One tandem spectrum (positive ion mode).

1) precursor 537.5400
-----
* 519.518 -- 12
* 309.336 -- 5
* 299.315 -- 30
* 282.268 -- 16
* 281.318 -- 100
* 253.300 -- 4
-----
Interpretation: Ion formula C34H69N2O2+; adduct and structure open. A better scan would help confirm this. Retention time: 1279 s.

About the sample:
Species: Homo sapiens
Acquired on: LTQ Velos ETD
Study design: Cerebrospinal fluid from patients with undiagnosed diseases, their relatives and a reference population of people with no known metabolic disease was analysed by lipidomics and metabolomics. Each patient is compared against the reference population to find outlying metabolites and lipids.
Sample metadata: method: LC-MS/MS lipidomics, positive mode; material: cerebrospinal fluid; clinical group: reference population, no known metabolic disease
Dataset: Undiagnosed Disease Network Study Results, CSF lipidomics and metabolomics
